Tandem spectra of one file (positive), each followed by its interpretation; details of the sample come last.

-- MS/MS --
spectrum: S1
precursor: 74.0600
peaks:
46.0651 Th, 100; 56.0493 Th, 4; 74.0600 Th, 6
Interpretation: Mass differences fit CO to 46.0651. Tentatively Dimethylformamide, CN(C)C=O (C3H7NO, [M+H]+). Estimated probability 0.53. The spectrum may be mixed. tR 10.2 min. Collision energy 50.
Chance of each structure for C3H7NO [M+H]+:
Dimethylformamide, CN(C)C=O (53%)
N-Methylacetamide, CNC(C)=O (13%)
Aminoacetone, CC(=O)CN (4%)
Propanamide, CCC(N)=O (3%)
not listed (27%)

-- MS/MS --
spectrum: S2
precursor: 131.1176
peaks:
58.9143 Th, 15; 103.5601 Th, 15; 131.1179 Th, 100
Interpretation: Ion formula C6H15N2O+; adduct and structure open. This scan alone may not settle the call. The spectrum may be mixed. tR 10.2 min. Collision energy 50.

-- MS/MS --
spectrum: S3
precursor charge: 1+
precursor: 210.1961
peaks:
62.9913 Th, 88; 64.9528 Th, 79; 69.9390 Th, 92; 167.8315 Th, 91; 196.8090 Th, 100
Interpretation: Ion formula probably C12H24N3+. This scan alone may not settle the call. Some main peaks are unassigned, so the spectrum may be mixed. tR 10.2 min. Collision energy 50.

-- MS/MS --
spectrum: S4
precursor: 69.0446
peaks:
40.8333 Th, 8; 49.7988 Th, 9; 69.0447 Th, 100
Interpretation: Ion formula C3H5N2+; adduct and structure open. Another ion of the same compound would help confirm this. tR 10.2 min. Collision energy 50.

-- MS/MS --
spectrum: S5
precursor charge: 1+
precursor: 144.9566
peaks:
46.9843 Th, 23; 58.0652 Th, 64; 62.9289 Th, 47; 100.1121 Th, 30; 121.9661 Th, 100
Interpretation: Likely inorganic or metal-containing ion. Estimated probability 0.80. tR 10.1 min. Collision energy 50.

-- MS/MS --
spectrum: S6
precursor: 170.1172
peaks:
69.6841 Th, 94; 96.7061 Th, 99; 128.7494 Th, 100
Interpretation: Ion formula probably C9H16NO2+. This scan alone may not settle the call. Some main peaks are unassigned, so the spectrum may be mixed. tR 10.2 min. Collision energy 50.

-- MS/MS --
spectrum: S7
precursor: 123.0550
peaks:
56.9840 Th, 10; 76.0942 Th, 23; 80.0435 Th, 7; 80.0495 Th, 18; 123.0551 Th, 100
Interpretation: Mass differences fit HNCO to 80.0495. Ion formula C6H7N2O+; adduct and structure open. This scan alone may not settle the call. tR 10.2 min. Collision energy 50.

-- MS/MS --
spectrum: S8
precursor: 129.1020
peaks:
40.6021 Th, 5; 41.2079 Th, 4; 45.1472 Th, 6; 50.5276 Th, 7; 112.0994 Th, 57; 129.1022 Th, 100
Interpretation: Ion formula C6H13N2O+; adduct and structure open. This scan alone may not settle the call. Estimated probability 0.98. tR 10.2 min. Collision energy 50.
Chance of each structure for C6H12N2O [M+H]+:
CCC1=NCCCN1O (6%)
1-ethyl-3-hydroxy-2-methyl-2H-imidazole, CCN1C=CN(O)C1C (5%)
1-oxido-4-aza-1-azoniabicyclo[2.2.2]octane, [O-][N+]12CCN(CC1)CC2 (5%)
CCN1CCCC1=NO (in silico) (4%)
not listed (80%)

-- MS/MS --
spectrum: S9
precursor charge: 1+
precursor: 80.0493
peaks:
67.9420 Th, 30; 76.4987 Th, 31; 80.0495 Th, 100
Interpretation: Ion formula probably C5H6N+. Possibly formed in the source. tR 10.2 min. Collision energy 50.

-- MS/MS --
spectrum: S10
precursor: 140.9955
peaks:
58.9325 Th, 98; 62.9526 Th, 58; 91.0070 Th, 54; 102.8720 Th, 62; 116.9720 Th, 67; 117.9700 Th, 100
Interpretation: Likely inorganic or metal-containing ion. This scan alone may not settle the call. Estimated probability 0.78. tR 10.2 min. Collision energy 50.

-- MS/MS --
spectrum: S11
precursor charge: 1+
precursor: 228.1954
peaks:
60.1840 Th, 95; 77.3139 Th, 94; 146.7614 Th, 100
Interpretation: Ion formula C13H26NO2+; adduct and structure open. This scan alone may not settle the call. Some main peaks are unassigned, so the spectrum may be mixed. tR 10.1 min. Collision energy 50.

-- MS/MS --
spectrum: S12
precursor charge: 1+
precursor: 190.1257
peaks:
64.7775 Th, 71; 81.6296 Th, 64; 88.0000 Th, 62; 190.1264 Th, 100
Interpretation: Ion formula C9H20NOS+; adduct and structure open. This scan alone may not settle the call. Some main peaks are unassigned, so the spectrum may be mixed. tR 10.1 min. Collision energy 50.

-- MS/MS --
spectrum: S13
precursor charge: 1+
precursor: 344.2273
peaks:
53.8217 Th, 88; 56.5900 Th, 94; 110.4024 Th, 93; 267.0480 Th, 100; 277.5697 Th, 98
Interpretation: Ion formula probably C14H34NO8+. This scan alone may not settle the call. Some main peaks are unassigned, so the spectrum may be mixed. tR 10.2 min. Collision energy 50.

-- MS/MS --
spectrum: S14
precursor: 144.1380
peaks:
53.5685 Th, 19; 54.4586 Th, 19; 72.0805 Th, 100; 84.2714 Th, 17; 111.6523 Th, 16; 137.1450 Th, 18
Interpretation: Ion C8H18NO+, likely [M+H]+ of C8H17NO; structure open. This scan alone may not settle the call. Estimated probability 0.77. The spectrum may be mixed. tR 10.1 min. Collision energy 50.

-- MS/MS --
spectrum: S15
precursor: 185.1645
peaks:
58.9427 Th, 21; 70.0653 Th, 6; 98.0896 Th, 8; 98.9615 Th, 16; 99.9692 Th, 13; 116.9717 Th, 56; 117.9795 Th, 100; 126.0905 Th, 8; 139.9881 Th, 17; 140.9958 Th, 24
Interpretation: Ion formula C10H21N2O+; adduct and structure open. Another ion of the same compound would help confirm this. Some main peaks are unassigned, so the spectrum may be mixed. The spectrum may be mixed. tR 10.2 min. Collision energy 50.

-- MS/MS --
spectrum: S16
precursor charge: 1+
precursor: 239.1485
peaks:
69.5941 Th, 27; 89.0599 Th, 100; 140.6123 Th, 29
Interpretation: Ion formula C10H23O6+; adduct and structure open. This scan alone may not settle the call. Estimated probability 0.96. tR 10.2 min. Collision energy 50.
Chance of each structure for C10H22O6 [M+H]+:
pentaethylene glycol, OCCOCCOCCOCCOCCO (25%)
not listed (75%)

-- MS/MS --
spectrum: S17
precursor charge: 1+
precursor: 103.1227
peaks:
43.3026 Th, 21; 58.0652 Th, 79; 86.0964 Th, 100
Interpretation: Mass differences fit NH3 to 86.0964, C2H7N to 58.0652. Ion C5H15N2+, likely [M+H]+ of C5H14N2; structure open. Estimated probability 0.99. tR 10.2 min. Collision energy 50.
Chance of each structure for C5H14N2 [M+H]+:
Dimethylaminopropylamine, CN(C)CCCN (33%)
N'-ethylpropane-1,3-diamine, CCNCCCN (4%)
not listed (63%)

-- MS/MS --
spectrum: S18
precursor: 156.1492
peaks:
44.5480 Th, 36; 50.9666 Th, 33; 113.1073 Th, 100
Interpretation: Ion C8H18N3+, likely [M+H]+ of C8H17N3; structure open. This scan alone may not settle the call. Estimated probability 0.74. tR 10.2 min. Collision energy 50.
Chance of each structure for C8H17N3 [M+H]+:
1-Ethyl-3-(3-dimethylaminopropyl)carbodiimide, CCN=C=NCCCN(C)C (34%)
not listed (66%)

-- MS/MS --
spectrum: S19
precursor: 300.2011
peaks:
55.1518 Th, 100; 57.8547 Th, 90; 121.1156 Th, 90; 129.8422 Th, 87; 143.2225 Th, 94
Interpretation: Ion formula probably C12H30NO7+. Another ion of the same compound would help confirm this. Some main peaks are unassigned, so the spectrum may be mixed. tR 10.2 min. Collision energy 50.

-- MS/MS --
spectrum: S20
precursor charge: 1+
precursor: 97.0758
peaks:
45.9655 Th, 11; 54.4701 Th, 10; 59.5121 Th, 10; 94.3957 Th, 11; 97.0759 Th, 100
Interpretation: Ion formula C5H9N2+; adduct and structure open. This scan alone may not settle the call. tR 10.1 min. Collision energy 50.

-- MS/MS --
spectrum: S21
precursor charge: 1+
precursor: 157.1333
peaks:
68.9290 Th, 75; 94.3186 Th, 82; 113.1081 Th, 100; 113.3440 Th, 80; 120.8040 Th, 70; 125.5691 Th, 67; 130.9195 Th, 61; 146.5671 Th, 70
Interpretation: Ion formula C8H17N2O+; adduct and structure open. This scan alone may not settle the call. Some main peaks are unassigned, so the spectrum may be mixed. tR 10.1 min. Collision energy 50.

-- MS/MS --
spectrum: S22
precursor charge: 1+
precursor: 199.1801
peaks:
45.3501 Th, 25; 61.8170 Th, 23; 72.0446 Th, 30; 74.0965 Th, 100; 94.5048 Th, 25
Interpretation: Ion C11H23N2O+, likely [M+H]+ of C11H22N2O; structure open. This scan alone may not settle the call. Estimated probability 0.89. tR 10.2 min. Collision energy 50.
Chance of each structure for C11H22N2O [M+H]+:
3-cyclohexyl-1,1-diethylurea, CCN(CC)C(=O)NC1CCCCC1 (18%)
not listed (82%)

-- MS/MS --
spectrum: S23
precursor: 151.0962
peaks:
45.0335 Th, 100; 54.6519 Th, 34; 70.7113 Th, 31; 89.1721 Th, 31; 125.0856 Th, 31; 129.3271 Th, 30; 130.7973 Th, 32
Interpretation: Ion formula C6H15O4+; adduct and structure open. Some main peaks are unassigned, so the spectrum may be mixed. tR 10.2 min. Collision energy 50.

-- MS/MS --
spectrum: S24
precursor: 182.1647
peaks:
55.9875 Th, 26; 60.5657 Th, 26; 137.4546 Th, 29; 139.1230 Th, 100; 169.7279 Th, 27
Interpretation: Ion formula C10H20N3+; adduct and structure open. This scan alone may not settle the call. Some main peaks are unassigned, so the spectrum may be mixed. tR 10.2 min. Collision energy 50.

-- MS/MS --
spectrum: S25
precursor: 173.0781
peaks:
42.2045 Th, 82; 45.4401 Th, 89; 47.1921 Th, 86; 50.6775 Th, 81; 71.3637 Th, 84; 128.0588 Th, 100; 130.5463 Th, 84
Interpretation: Ion formula C6H14NaO4+; adduct and structure open. Another ion of the same compound would help confirm this. Some main peaks are unassigned, so the spectrum may be mixed. tR 10.1 min. Collision energy 50.

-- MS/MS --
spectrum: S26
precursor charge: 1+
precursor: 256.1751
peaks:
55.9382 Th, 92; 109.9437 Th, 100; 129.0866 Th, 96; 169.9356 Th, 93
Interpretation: Ion formula C10H26NO6+; adduct and structure open. Another ion of the same compound would help confirm this. Some main peaks are unassigned, so the spectrum may be mixed. tR 10.2 min. Collision energy 50.

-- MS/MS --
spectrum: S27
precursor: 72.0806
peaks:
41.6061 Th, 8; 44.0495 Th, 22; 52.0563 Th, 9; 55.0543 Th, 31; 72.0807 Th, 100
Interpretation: Mass differences fit NH3 to 55.0543, C2H4 to 44.0495. Ion C4H10N+, likely [M+H]+ of C4H9N; structure open. Estimated probability 0.82. tR 10.2 min. Collision energy 50.
Chance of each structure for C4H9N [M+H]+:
Pyrrolidine, C1CCNC1 (13%)
not listed (87%)

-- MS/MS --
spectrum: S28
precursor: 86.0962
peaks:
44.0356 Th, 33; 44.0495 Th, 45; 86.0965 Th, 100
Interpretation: Mass differences fit C3H6 to 44.0495. Ion formula C5H12N+; adduct and structure open. Estimated probability 0.99. tR 10.1 min. Collision energy 50.

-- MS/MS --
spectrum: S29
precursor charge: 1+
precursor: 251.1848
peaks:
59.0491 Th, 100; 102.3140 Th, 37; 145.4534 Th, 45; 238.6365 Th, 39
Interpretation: Ion formula probably C12H27O5+. This scan alone may not settle the call. tR 10.2 min. Collision energy 50.

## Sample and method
Acquired on: Thermo Orbitrap Exploris 240
This injection: run type: blank
Data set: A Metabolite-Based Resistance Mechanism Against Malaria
